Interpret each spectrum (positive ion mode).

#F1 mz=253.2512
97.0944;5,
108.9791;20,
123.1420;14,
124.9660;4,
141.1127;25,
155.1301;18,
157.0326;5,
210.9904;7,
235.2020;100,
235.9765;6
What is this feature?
The ion is C17H33O+. This scan alone may not settle the call. Some main peaks are unassigned, so the spectrum may be mixed. Eluted at 15.0 min.

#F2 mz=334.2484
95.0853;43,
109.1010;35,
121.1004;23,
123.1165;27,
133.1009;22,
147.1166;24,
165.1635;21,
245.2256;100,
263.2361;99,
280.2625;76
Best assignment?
Small ions: 165.1635 C12H21+, 147.1166 C11H15+, 133.1009 C10H13+, 123.1165 C9H15+, 121.1004 C9H13+, 109.1010 C8H13+, 95.0853 C7H11+. Eluted at 15.0 min.

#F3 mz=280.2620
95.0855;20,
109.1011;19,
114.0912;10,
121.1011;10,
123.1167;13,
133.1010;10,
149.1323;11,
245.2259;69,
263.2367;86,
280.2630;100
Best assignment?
A weak lead: FA 18:2 amide, C18H33NO, [M+H]+. (p = 0.65). Eluted at 15.9 min.
Assigned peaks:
- m/z 280.2630 precursor
- m/z 263.2367 C18H31O+ (loss of NH3)
- m/z 245.2259 C18H29+ (loss of H2O + NH3)
- m/z 149.1323 C11H17+
- m/z 133.1010 C10H13+
- m/z 123.1167 C9H15+
- m/z 121.1011 C9H13+
- m/z 114.0912 C6H12NO+
- m/z 109.1011 C8H13+
- m/z 95.0855 C7H11+

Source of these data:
Source: Mus musculus
Acquired on: LTQ Orbitrap Velos
Study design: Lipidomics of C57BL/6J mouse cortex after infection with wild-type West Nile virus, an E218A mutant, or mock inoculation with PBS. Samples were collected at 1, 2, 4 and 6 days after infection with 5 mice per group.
Extract: MPLEx chloroform/methanol, lipid phase
Method: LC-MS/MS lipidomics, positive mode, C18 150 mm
Treatment: mock (PBS)
Material: brain cortex
Time: 6 days
Strain: C57BL/6J
Study: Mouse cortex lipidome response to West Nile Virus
Tags: omics, lipidomics, WNV
